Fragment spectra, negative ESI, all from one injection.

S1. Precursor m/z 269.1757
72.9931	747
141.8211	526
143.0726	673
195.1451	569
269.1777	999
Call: Ion formula probably C15H25O4-. The spectrum may be mixed. Eluted at 1052 s. Energy setting: 30.

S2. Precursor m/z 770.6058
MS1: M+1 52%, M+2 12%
281.2492	44	C18H33O2-
295.2643	249	C19H35O2-
307.2640	920	C20H35O2-
307.3100	32
308.2680	55
309.2797	999	C20H37O2-
310.2841	52
358.2623	21
460.3237	29
462.3374	24
478.3322	70
480.3488	82
770.6066	299	precursor
Call: Ion formula probably C44H85NO7P-. Eluted at 1053 s. Energy setting: 30.

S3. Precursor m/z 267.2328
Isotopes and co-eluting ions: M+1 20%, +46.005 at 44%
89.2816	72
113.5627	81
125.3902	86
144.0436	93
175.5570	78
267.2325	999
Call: Ion formula probably C17H31O2-. This scan alone may not settle the call. Eluted at 1053 s. Energy setting: 30.

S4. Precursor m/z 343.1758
59.0138	999	C2H3O2-
139.0765	261	C8H11O2-
226.3564	251
256.2526	298
Call: The ion is C17H27O7-. The spectrum may be mixed. Eluted at 1053 s. Energy setting: 30.

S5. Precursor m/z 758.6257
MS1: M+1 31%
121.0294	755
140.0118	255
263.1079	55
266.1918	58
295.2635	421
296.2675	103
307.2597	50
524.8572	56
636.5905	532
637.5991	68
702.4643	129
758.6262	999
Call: Ion formula probably C43H86N2O6P-. The selected precursor is its M+1 isotope peak. Eluted at 1053 s. Energy setting: 30.

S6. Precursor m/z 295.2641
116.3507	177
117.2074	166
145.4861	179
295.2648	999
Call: The ion is C19H35O2-. Possibly formed in the source. The spectrum may be mixed. Eluted at 1053 s. Energy setting: 30.

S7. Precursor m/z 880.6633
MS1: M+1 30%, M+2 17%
279.2335	999	C18H31O2-
314.8133	182
339.3275	297	C22H43O2-
400.1884	174
411.0754	190
452.4150	278
798.5878	247	C42H85ClNO10-
844.6866	351	C48H94NO10-
Call: Likely the lipid HexCer 42:0;O4 (C48H95NO10, [M+Cl]-). This ion alone may not settle the call. Eluted at 1053 s. Energy setting: 30.

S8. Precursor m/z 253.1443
59.9521	198
87.9353	203
88.0341	182
89.1168	216
177.2118	193
209.1551	999	C13H21O2-
Call: Ion C14H21O4-, likely [M-H]- of C14H22O4; structure open. The spectrum may be mixed. Eluted at 1053 s. Energy setting: 30.
Candidates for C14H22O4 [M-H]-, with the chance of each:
C=C1C(=O)OC(CCCCCCCC)C1C(=O)O, p=26%
none of these, p=74%

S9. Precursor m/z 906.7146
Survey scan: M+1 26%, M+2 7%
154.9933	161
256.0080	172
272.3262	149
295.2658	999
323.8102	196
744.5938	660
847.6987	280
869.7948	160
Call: Ion formula probably C50H98NO12-. The selected precursor is its M+2 isotope peak. Eluted at 1053 s. Energy setting: 30.

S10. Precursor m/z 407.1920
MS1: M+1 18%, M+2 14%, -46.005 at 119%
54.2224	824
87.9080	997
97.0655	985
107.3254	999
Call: The ion is C18H31O10-. This ion alone may not settle the call. Some main peaks are unassigned, so the spectrum may be mixed. Eluted at 1054 s. Energy setting: 30.

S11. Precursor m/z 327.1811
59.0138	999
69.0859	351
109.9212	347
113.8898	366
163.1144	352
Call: Ion formula probably C17H27O6-. The spectrum may be mixed. Eluted at 1054 s. Energy setting: 30.

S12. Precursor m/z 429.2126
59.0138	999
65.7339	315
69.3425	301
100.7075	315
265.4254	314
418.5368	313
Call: Ion formula probably C21H33O9-. This scan alone may not settle the call. Some main peaks are unassigned, so the spectrum may be mixed. The spectrum may be mixed. Eluted at 1054 s. Energy setting: 30.

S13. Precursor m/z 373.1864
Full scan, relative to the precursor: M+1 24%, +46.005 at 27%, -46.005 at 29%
59.0139	999	C2H3O2-
61.9884	215
87.0087	272	C3H3O3-
161.8354	199
Call: Ion formula probably C18H29O8-. Eluted at 1054 s. Energy setting: 30.

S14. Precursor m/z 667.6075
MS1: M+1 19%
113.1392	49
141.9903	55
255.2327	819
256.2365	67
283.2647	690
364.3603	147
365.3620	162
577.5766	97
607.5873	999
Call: The ion is C41H80NO5-. The selected precursor is its M+1 isotope peak. Eluted at 1054 s. Energy setting: 30.

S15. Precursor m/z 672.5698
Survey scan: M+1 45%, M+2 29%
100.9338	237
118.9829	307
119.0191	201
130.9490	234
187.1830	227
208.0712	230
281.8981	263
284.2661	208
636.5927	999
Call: Reads as inorganic or metal-containing ion. Eluted at 1054 s. Energy setting: 30.

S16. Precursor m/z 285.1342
59.0138	999	C2H3O2-
87.0084	313	C3H3O3-
121.0296	881	C7H5O2-
207.8829	250
240.8131	269
267.1953	280
285.1350	437	precursor
Call: Ion formula probably C14H21O6-. The spectrum may be mixed. Eluted at 1055 s. Energy setting: 30.

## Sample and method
MS platform: Thermo Orbitrap ID-X Tribrid
This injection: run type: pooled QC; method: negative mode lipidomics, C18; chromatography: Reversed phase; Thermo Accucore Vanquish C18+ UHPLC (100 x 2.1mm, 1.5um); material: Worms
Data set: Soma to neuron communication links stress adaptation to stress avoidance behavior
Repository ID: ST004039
